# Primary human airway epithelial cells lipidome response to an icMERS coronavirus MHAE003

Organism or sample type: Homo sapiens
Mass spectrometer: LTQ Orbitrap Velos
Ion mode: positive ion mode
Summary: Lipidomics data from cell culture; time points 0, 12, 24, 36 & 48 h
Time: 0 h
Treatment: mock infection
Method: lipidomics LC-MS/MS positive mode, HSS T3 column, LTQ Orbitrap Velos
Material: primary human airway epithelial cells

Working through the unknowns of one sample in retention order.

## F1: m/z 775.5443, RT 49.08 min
• 758.830 — 7
• 757.823 — 51
• 743.719 — 9
• 741.920 — 4
• 739.850 — 6
• 717.838 — 4
• 716.668 — 6
• 715.870 — 5
• 699.750 — 4
• 663.789 — 3
• 662.848 — 6
• 635.266 — 3
• 603.821 — 7
• 590.775 — 15
• 576.622 — 5
• 551.557 — 4 (C40H71+)
• 437.537 — 4
• 339.399 — 100 (C24H51+)
• 185.113 — 4
• 184.117 — 20
Call: C42H80O10P+; most likely C42H79O10P as [M+H]+. No structure assigned. Likely class: Glycerophospholipids. A better scan would help confirm this. (p = 0.78)

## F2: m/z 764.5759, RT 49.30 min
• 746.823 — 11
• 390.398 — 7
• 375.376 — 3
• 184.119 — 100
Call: Best ion formula, uncertain: C41H83NO9P+. A better scan would help confirm this. Much of the strong signal is not assigned to this ion.

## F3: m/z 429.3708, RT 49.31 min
• 429.372 — 74 (C29H49O2+ precursor)
• 373.192 — 59
• 352.393 — 7
• 317.129 — 19
• 219.137 — 7 (C14H19O2+)
• 201.127 — 100 (C14H17O+)
• 177.090 — 4
• 173.096 — 25 (C12H13O+)
• 149.059 — 16 (C9H9O2+)
• 135.080 — 3
Call: Best ion formula, uncertain: C29H49O2+. (p = 0.68)

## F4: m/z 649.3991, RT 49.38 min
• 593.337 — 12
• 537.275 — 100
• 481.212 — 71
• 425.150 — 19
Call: Losses from the precursor: C4H8 to 593.337. Ranked ion formulas (unconfirmed): C40H58O5P+ (100% of fragment height). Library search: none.

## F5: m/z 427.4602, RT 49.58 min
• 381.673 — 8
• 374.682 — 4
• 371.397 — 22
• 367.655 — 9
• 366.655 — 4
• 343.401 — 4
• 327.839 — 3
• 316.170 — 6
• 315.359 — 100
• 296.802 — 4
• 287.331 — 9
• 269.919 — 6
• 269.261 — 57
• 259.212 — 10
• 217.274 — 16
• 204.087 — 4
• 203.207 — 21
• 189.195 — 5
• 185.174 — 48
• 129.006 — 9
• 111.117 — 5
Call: Losses from the precursor: C4H8 to 371.397. By mass alone: 111.117 C8H15+. No confident formula. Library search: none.

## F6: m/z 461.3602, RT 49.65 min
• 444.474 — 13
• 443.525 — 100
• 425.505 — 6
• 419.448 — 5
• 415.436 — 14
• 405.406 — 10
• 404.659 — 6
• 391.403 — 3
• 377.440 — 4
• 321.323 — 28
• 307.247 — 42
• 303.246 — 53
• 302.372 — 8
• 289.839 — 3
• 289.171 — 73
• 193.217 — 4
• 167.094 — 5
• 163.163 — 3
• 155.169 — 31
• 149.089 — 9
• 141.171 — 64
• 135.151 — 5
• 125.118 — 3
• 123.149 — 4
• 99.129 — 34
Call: Composition C29H49O4+; not identified further. A better scan would help confirm this. Much of the strong signal is not assigned to this ion.

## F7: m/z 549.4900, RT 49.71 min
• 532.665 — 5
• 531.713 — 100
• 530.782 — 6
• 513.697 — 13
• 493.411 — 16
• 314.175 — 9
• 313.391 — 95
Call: Composition C35H65O4+; not identified further. A better scan would help confirm this. Much of the strong signal is not assigned to this ion.

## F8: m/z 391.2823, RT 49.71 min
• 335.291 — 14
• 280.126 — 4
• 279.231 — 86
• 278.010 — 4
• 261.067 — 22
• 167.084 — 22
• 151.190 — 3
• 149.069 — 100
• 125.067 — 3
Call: Best ion formula, uncertain: C24H39O4+. A better scan would help confirm this. Much of the strong signal is not assigned to this ion.

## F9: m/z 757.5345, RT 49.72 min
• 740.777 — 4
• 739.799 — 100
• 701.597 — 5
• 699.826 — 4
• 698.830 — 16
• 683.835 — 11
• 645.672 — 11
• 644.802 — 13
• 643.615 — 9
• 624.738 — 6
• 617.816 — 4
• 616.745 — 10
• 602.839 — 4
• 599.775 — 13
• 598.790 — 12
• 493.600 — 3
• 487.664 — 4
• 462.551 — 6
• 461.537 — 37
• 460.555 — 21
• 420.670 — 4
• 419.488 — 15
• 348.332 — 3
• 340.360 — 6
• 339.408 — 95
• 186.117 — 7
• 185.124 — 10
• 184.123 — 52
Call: Best ion formula, uncertain: C42H78O9P+. A better scan would help confirm this. Much of the strong signal is not assigned to this ion.

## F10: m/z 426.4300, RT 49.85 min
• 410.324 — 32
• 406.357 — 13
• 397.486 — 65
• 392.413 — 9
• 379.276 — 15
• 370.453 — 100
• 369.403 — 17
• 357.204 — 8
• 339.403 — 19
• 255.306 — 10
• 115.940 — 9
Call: Composition C27H56NO2+; not identified further. A better scan would help confirm this. Much of the strong signal is not assigned to this ion.

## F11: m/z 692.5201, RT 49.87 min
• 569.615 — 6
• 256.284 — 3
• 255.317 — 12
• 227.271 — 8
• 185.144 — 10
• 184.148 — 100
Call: Best ion formula, uncertain: C37H75NO8P+. A better scan would help confirm this. Much of the strong signal is not assigned to this ion.

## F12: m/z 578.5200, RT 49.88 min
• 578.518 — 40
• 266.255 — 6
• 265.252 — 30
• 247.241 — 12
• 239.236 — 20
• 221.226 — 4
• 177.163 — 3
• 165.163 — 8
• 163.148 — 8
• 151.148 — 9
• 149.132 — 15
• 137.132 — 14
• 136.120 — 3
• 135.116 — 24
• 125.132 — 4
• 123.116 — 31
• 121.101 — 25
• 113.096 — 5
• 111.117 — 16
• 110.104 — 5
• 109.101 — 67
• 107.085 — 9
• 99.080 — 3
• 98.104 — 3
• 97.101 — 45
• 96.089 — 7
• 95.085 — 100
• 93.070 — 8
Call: Best ion formula, uncertain: C37H69O4+.

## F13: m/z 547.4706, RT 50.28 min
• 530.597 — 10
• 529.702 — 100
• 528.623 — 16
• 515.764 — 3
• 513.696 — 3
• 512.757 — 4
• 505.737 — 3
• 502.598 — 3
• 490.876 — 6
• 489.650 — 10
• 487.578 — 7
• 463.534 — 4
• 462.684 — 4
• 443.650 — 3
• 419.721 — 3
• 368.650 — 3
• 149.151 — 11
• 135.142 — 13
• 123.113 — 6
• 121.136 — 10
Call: Composition C35H63O4+; not identified further. A better scan would help confirm this.

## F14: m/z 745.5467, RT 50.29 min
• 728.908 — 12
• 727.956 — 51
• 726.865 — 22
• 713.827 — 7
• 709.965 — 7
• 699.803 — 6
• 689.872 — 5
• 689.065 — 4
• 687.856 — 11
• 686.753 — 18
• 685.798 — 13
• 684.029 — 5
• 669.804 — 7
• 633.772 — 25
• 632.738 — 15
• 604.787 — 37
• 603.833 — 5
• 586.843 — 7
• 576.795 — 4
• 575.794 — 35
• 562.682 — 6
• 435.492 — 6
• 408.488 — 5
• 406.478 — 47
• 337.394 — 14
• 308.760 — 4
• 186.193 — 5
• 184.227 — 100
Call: Best ion formula, uncertain: C40H78N2O8P+. Much of the strong signal is not assigned to this ion.

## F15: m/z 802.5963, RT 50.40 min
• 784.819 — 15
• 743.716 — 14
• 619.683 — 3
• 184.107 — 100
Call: Best ion formula, uncertain: C44H85NO9P+. A better scan would help confirm this. Much of the strong signal is not assigned to this ion.

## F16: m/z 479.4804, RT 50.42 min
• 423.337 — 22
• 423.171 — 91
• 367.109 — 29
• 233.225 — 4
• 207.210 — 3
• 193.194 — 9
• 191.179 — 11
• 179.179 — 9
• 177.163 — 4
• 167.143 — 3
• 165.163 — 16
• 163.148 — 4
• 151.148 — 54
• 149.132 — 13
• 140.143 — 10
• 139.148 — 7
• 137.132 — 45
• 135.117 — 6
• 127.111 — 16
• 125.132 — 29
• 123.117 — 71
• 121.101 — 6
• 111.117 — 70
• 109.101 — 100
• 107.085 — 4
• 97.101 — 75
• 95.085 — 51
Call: By mass alone: 165.163 C12H21+, 151.148 C11H19+, 149.132 C11H17+, 140.143 C9H18N+, 139.148 C10H19+, 137.132 C10H17+, 135.117 C10H15+, 125.132 C9H17+, 123.117 C9H15+, 121.101 C9H13+, 111.117 C8H15+, 109.101 C8H13+, 97.101 C7H13+, 95.085 C7H11+. No confident formula. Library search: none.

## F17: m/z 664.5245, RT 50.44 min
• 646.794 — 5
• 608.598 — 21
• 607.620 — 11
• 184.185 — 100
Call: Best ion formula, uncertain: C36H75NO7P+. A better scan would help confirm this. Much of the strong signal is not assigned to this ion.

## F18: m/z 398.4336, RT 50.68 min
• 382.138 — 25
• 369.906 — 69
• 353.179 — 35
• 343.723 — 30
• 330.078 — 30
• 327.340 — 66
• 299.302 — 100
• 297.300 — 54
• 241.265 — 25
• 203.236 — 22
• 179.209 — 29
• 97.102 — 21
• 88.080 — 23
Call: Best ion formula, uncertain: C26H56NO+. A better scan would help confirm this. Much of the strong signal is not assigned to this ion.

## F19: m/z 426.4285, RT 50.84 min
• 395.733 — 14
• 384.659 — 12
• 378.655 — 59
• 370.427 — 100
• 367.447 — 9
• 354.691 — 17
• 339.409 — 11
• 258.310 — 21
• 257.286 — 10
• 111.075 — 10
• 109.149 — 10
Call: Composition C27H56NO2+; not identified further. A better scan would help confirm this. Much of the strong signal is not assigned to this ion.
